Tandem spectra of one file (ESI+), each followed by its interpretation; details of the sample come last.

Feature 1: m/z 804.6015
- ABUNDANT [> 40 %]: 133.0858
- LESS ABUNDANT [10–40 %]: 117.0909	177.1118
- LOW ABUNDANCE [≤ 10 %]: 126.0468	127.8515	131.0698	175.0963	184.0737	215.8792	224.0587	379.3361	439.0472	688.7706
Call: Fragments with one fitting formula: 133.0858 C6H13O3+, 117.0909 C6H13O2+. Possible markers: 133.0858 (polyethylene glycol unit). Formula: undetermined. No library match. Retention time: 6.4 min.

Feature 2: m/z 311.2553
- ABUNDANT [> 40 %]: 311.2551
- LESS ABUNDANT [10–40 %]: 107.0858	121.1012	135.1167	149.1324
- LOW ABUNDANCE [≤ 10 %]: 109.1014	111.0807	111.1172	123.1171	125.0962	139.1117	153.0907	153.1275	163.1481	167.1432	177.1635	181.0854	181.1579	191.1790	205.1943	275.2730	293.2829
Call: Fragments with one fitting formula: 111.1172 C8H15+, 111.0807 C7H11O+, 109.1014 C8H13+, 107.0858 C8H11+. Formula: undetermined. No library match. Retention time: 6.3 min.

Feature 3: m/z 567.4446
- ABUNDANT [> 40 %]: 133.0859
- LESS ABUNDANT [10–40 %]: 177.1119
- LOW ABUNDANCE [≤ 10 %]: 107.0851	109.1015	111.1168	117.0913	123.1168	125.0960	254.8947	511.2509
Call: Fragments with one fitting formula: 133.0859 C6H13O3+, 125.0960 C8H13O+, 117.0913 C6H13O2+. Possible markers: 133.0859 (polyethylene glycol unit). Formula: undetermined. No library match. Retention time: 6.3 min.

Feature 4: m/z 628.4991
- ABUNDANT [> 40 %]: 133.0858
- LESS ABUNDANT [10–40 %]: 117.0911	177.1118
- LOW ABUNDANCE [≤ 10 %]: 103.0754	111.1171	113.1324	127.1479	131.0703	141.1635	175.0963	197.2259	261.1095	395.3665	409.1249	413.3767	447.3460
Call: Fragments with one fitting formula: 133.0858 C6H13O3+, 117.0911 C6H13O2+. Possible markers: 133.0858 (polyethylene glycol unit). Formula: undetermined. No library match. Retention time: 6.4 min.

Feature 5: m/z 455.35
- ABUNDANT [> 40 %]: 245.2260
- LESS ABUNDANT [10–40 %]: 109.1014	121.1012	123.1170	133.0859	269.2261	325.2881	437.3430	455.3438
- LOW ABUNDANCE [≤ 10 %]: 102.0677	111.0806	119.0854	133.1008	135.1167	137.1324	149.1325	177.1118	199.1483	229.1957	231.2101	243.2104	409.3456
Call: Fragments with one fitting formula: 149.1325 C11H17+, 137.1324 C10H17+, 135.1167 C10H15+, 133.1008 C10H13+, 133.0859 C6H13O3+, 123.1170 C9H15+, 119.0854 C9H11+, 111.0806 C7H11O+, 109.1014 C8H13+. Possible markers: 133.0859 (polyethylene glycol unit). Formula: undetermined. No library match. Retention time: 6.5 min.

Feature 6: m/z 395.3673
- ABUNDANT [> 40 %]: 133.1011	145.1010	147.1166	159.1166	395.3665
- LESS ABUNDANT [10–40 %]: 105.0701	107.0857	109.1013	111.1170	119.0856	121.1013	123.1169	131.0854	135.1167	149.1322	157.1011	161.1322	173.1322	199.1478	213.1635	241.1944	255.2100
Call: Fragments with one fitting formula: 173.1322 C13H17+, 161.1322 C12H17+, 159.1166 C12H15+, 157.1011 C12H13+, 149.1322 C11H17+, 147.1166 C11H15+, 145.1010 C11H13+, 135.1167 C10H15+, 133.1011 C10H13+, 131.0854 C10H11+, 123.1169 C9H15+, 119.0856 C9H11+, 111.1170 C8H15+, 109.1013 C8H13+, 107.0857 C8H11+, 105.0701 C8H9+. Formula: undetermined. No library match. Retention time: 6.3 min.

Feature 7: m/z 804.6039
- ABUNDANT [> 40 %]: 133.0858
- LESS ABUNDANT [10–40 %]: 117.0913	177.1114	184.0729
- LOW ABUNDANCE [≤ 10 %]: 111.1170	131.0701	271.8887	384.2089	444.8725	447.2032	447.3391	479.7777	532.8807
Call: Fragments with one fitting formula: 133.0858 C6H13O3+, 131.0701 C6H11O3+, 117.0913 C6H13O2+. Possible markers: 133.0858 (polyethylene glycol unit). Formula: undetermined. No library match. Retention time: 6.5 min.

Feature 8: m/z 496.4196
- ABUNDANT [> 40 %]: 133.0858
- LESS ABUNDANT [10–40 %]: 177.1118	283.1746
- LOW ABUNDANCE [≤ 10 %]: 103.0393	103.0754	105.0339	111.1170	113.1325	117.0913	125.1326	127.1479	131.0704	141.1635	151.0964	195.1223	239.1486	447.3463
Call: Fragments with one fitting formula: 133.0858 C6H13O3+, 103.0393 C4H7O3+. Possible markers: 133.0858 (polyethylene glycol unit). Formula: undetermined. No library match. Retention time: 6.3 min.

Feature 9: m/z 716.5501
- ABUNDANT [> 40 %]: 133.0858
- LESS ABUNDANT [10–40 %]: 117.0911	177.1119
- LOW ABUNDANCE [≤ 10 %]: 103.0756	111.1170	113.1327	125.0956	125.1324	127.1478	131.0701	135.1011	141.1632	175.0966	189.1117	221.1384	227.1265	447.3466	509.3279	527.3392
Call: Fragments with one fitting formula: 133.0858 C6H13O3+, 131.0701 C6H11O3+, 117.0911 C6H13O2+, 111.1170 C8H15+. Possible markers: 133.0858 (polyethylene glycol unit). Formula: undetermined. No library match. Retention time: 6.5 min.

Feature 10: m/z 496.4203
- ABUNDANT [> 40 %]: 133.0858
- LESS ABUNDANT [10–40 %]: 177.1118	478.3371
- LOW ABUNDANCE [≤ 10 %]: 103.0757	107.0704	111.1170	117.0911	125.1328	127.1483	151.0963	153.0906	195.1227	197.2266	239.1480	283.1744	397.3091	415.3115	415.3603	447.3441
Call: Fragments with one fitting formula: 133.0858 C6H13O3+, 103.0757 C5H11O2+. Possible markers: 133.0858 (polyethylene glycol unit). Formula: undetermined. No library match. Retention time: 6.4 min.

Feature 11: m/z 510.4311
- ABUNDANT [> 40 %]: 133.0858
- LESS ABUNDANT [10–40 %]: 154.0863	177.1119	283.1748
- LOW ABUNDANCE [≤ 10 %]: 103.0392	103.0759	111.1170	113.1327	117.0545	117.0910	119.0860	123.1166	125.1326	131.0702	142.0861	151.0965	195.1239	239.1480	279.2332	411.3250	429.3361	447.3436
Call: Fragments with one fitting formula: 154.0863 C8H12NO2+, 133.0858 C6H13O3+, 103.0392 C4H7O3+. Possible markers: 133.0858 (polyethylene glycol unit). Formula: undetermined. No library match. Retention time: 6.5 min.

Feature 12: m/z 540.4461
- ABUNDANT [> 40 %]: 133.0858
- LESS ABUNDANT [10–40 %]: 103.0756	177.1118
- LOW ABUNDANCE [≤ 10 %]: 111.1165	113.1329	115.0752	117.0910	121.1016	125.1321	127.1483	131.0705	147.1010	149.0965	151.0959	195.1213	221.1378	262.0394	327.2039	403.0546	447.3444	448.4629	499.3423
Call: Fragments with one fitting formula: 133.0858 C6H13O3+, 117.0910 C6H13O2+, 103.0756 C5H11O2+. Possible markers: 133.0858 (polyethylene glycol unit). Formula: undetermined. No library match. Retention time: 6.5 min.

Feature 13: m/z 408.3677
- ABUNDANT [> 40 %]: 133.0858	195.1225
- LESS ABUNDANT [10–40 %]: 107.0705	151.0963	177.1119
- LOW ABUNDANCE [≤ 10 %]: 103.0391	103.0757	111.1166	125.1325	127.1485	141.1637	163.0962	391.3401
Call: Fragments with one fitting formula: 151.0963 C6H15O4+, 133.0858 C6H13O3+, 107.0705 C4H11O3+. Possible markers: 133.0858 (polyethylene glycol unit). Formula: undetermined. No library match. Retention time: 6.4 min.

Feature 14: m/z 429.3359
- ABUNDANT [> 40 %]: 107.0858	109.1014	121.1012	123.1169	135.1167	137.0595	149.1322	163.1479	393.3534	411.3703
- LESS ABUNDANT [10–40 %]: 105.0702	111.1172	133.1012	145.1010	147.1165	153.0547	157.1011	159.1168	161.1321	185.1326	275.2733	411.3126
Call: Fragments with one fitting formula: 163.1479 C12H19+, 161.1321 C12H17+, 159.1168 C12H15+, 157.1011 C12H13+, 153.0547 C8H9O3+, 149.1322 C11H17+, 147.1165 C11H15+, 145.1010 C11H13+, 135.1167 C10H15+, 133.1012 C10H13+, 123.1169 C9H15+, 111.1172 C8H15+, 109.1014 C8H13+, 107.0858 C8H11+, 105.0702 C8H9+. Formula: undetermined. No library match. Retention time: 6.4 min.

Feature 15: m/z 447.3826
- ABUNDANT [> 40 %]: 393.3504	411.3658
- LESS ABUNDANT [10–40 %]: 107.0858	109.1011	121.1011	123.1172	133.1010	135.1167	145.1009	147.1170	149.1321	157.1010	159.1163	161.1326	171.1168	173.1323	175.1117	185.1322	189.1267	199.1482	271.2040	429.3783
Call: Fragments with one fitting formula: 173.1323 C13H17+, 171.1168 C13H15+, 161.1326 C12H17+, 159.1163 C12H15+, 157.1010 C12H13+, 149.1321 C11H17+, 147.1170 C11H15+, 145.1009 C11H13+, 135.1167 C10H15+, 133.1010 C10H13+, 123.1172 C9H15+, 109.1011 C8H13+, 107.0858 C8H11+. Formula: undetermined. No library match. Retention time: 6.5 min.

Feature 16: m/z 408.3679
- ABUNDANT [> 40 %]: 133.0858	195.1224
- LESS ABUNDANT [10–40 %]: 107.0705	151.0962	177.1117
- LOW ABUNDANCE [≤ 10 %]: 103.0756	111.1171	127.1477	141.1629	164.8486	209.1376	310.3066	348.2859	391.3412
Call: Fragments with one fitting formula: 151.0962 C6H15O4+, 133.0858 C6H13O3+, 107.0705 C4H11O3+. Possible markers: 133.0858 (polyethylene glycol unit). Formula: undetermined. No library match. Retention time: 6.5 min.

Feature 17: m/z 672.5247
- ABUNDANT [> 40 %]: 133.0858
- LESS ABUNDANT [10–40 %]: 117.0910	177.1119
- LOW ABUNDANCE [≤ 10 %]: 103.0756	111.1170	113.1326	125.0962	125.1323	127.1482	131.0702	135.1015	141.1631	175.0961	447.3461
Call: Fragments with one fitting formula: 133.0858 C6H13O3+, 131.0702 C6H11O3+, 117.0910 C6H13O2+. Possible markers: 133.0858 (polyethylene glycol unit). Formula: undetermined. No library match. Retention time: 6.3 min.

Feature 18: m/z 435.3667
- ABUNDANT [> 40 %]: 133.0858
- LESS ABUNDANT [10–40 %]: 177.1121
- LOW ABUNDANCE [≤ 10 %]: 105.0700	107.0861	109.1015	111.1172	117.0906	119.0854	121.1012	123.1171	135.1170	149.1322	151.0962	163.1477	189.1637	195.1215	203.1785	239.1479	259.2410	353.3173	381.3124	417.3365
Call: Fragments with one fitting formula: 151.0962 C6H15O4+, 135.1170 C10H15+, 133.0858 C6H13O3+, 109.1015 C8H13+. Possible markers: 133.0858 (polyethylene glycol unit). Formula: undetermined. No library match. Retention time: 6.5 min.

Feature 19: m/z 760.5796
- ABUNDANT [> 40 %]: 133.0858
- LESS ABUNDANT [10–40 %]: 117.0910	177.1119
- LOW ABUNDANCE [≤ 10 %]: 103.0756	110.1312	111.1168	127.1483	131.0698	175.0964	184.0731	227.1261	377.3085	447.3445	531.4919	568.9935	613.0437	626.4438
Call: Fragments with one fitting formula: 133.0858 C6H13O3+, 131.0698 C6H11O3+, 117.0910 C6H13O2+, 103.0756 C5H11O2+. Possible markers: 133.0858 (polyethylene glycol unit). Formula: undetermined. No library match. Retention time: 6.4 min.

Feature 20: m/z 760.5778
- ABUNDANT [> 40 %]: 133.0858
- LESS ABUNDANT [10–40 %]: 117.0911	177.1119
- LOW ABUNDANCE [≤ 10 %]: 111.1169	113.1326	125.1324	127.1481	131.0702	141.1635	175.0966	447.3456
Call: Fragments with one fitting formula: 133.0858 C6H13O3+, 131.0702 C6H11O3+, 117.0911 C6H13O2+. Possible markers: 133.0858 (polyethylene glycol unit). Formula: undetermined. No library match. Retention time: 6.3 min.

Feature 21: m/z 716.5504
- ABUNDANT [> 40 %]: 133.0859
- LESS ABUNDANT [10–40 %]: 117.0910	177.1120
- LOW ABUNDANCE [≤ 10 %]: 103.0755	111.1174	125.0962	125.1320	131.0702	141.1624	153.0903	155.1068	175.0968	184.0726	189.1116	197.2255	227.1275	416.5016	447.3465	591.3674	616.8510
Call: Fragments with one fitting formula: 133.0859 C6H13O3+, 131.0702 C6H11O3+, 117.0910 C6H13O2+, 103.0755 C5H11O2+. Possible markers: 133.0859 (polyethylene glycol unit). Formula: undetermined. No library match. Retention time: 6.4 min.

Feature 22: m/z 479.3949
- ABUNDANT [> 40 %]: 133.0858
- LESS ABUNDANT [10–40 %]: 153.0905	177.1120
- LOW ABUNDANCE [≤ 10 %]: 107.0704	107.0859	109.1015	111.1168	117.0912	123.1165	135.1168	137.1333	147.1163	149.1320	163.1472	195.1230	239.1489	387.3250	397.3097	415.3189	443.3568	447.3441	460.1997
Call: Fragments with one fitting formula: 133.0858 C6H13O3+, 117.0912 C6H13O2+, 111.1168 C8H15+. Possible markers: 133.0858 (polyethylene glycol unit). Formula: undetermined. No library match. Retention time: 6.4 min.

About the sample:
Organisms in the study include: Homo sapiens, Felis catus
Instrument: qExactive
Study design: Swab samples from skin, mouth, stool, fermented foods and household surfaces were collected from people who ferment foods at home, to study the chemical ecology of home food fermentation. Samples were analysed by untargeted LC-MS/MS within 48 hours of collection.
Sample: method: C18 reversed phase, positive mode, QExactive, data-dependent MS/MS; extract: 70% methanol swab extract
Dataset: Fermentation Festival Samples GNPS
Tags: Fermentation
